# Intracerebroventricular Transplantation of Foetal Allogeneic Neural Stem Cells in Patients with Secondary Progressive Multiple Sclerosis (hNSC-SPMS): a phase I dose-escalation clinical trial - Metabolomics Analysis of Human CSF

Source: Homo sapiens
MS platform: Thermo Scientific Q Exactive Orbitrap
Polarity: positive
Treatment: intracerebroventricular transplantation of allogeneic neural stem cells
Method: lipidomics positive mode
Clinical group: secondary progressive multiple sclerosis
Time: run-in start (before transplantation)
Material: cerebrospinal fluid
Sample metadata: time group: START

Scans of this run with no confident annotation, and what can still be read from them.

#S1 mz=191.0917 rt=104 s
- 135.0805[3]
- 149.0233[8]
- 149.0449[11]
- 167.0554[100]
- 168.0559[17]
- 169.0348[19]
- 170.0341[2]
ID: Likely siloxane background ion. Estimated probability 0.95.

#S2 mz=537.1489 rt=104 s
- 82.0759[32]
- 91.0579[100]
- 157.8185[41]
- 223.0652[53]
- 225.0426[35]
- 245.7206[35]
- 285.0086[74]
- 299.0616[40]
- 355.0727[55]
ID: Likely siloxane background ion. Estimated probability 0.95.

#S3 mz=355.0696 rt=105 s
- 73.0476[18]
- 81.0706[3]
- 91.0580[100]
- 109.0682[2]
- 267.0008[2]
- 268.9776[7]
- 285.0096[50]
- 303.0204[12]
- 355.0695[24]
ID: Likely siloxane background ion. Estimated probability 0.95.

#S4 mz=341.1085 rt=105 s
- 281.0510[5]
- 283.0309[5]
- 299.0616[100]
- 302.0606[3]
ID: Likely siloxane background ion. Estimated probability 0.95.

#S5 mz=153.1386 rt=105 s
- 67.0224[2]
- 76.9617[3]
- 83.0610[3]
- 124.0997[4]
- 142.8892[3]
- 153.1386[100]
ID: Ion formula C9H17N2+; adduct and structure open.

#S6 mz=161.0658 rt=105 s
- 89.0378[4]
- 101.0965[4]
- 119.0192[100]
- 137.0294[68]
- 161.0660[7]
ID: Reads as magnesium adduct ion (MgC5H13O4+). This scan alone may not settle the call. Estimated probability 0.79.

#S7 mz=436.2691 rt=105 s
- 115.0889[15]
- 123.9453[17]
- 135.0802[26] C9H11O+
- 160.1661[15]
- 209.1170[100] C12H17O3+
- 342.8704[19]
- 376.0113[16]
ID: Likely CC(C)OCC(O)COc1ccc(C(C)(C)c2ccc(OCC(O)CO)cc2)cc1 (C24H34O6, [M+NH4]+). Class: Benzene and substituted derivatives. This scan alone may not settle the call. Estimated probability 0.73.
Possible structures for C24H34O6 [M+NH4]+ (probability): CC(C)OCC(O)COc1ccc(C(C)(C)c2ccc(OCC(O)CO)cc2)cc1, p=0.73; other, p=0.27

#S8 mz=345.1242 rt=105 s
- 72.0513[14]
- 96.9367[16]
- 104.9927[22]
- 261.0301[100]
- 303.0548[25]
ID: Tentative formulas, best first: C18H18FN2O4+ (53% of fragment height).

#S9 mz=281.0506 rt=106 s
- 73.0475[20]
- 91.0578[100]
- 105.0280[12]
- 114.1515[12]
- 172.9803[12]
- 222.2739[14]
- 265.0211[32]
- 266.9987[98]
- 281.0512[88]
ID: Likely siloxane background ion. Estimated probability 0.95.

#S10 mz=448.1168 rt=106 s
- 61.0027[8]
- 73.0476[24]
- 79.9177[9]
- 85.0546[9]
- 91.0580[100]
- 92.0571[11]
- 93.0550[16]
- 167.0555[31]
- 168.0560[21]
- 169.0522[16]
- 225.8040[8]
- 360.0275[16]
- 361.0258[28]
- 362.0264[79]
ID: Likely metal adduct ion. Estimated probability 0.54.

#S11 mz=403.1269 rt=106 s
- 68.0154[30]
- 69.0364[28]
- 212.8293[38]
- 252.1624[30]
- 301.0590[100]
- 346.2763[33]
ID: Tentative composition C21H20N2NaO5+. This scan alone may not settle the call.

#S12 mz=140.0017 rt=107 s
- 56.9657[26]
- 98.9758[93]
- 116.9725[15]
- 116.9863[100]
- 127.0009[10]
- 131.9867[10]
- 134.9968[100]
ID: Likely inorganic or metal-containing ion. Estimated probability 0.80.

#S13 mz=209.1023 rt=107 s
- 135.0806[3]
- 149.0448[10] C5H9O5+ (loss of C3H8O)
- 167.0555[100] C5H11O6+ (loss of C3H6)
- 169.0348[5]
- 209.1021[8] C8H17O6+ (precursor)
ID: Tentative composition C8H17O6+. Estimated probability 0.56.
Possible structures for C8H16O6 [M+H]+ (probability): propan-2-yl (2S,3R,4R)-2,3,4,5-tetrahydroxypentanoate, CC(C)OC(=O)C(O)C(O)C(O)CO, p=0.19; other, p=0.81

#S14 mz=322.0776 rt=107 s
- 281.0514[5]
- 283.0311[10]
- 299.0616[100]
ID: Likely siloxane background ion. Estimated probability 0.95.

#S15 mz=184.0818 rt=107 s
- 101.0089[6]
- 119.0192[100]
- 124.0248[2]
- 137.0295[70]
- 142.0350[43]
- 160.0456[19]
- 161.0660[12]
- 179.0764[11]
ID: Reads as magnesium adduct ion (MgC7H14NO3+). Estimated probability 0.67.

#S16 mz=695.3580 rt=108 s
- 54.9904[9]
- 59.0613[100] C2H7N2+
- 108.9520[11]
- 130.8664[10]
ID: Tentative composition C35H57N2O8P2+. Another ion of the same compound would help confirm this. Estimated probability 0.76.

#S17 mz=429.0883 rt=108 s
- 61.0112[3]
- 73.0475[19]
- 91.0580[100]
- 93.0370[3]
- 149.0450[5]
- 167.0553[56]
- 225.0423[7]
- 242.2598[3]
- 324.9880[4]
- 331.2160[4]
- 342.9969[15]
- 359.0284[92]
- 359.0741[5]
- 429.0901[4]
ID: Likely siloxane background ion. Estimated probability 0.95.

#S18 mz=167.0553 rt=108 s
- 91.0580[1]
- 121.0166[2]
- 133.0139[1] C4H5O5+ (loss of CH6O)
- 139.0271[1]
- 144.0322[4]
- 149.0248[1]
- 149.0449[11] C5H9O5+ (loss of H2O)
- 151.0236[3] C4H7O6+ (loss of CH4)
- 162.0428[2]
- 167.0554[100] C5H11O6+ (precursor)
ID: [M+H]+ of C5H10O6; best candidate, uncertain: Xylonic acid, O=C(O)C(O)C(O)C(O)CO. Estimated probability 0.70.
Possible structures for C5H10O6 [M+H]+ (probability): Xylonic acid, O=C(O)C(O)C(O)C(O)CO, p=0.70; other, p=0.30

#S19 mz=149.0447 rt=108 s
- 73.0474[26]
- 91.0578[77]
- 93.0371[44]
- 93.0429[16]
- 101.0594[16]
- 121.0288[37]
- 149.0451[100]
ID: Ion formula C5H9O5+; adduct and structure open. Another ion of the same compound would help confirm this.

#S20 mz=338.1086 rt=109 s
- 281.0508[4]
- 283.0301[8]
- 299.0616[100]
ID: Likely siloxane background ion. Estimated probability 0.95.

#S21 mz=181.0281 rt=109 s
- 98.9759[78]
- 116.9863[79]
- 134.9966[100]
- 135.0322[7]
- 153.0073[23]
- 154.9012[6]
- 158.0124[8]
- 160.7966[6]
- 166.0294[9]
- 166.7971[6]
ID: Reads as calcium adduct ion (CaC6H9N2O2+). Estimated probability 0.89.

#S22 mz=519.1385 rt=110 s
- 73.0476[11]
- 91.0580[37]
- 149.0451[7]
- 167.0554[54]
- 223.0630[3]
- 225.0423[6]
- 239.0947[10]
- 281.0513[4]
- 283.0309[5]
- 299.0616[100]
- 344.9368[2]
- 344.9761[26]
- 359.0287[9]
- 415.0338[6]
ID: Likely siloxane background ion. Estimated probability 0.95.

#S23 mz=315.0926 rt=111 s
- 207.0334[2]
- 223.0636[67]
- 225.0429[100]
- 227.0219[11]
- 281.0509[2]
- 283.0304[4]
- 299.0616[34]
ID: Likely siloxane background ion. Estimated probability 0.95.

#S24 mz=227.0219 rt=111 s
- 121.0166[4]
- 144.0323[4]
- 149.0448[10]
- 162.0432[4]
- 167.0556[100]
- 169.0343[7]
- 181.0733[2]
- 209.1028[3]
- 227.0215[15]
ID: Likely siloxane background ion. Estimated probability 0.95.

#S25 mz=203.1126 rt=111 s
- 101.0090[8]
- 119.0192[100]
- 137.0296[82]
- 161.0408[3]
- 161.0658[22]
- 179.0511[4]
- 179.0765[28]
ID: Reads as magnesium adduct ion (MgC8H19O4+). Estimated probability 0.80.

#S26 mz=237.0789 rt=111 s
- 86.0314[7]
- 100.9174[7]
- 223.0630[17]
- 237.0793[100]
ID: Likely siloxane background ion. This scan alone may not settle the call. Estimated probability 0.93.

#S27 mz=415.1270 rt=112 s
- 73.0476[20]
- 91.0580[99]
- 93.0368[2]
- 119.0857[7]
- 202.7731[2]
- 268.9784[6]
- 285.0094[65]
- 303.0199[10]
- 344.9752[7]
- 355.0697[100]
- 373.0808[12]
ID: Likely siloxane background ion. Estimated probability 0.95.

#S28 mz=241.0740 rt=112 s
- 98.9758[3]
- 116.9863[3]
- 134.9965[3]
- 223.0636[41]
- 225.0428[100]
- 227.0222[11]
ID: Likely siloxane background ion. Estimated probability 0.95.

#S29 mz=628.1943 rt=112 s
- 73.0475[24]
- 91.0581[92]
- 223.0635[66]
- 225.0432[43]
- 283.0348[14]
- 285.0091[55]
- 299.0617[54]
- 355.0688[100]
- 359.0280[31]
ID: Likely siloxane background ion. Estimated probability 0.95.
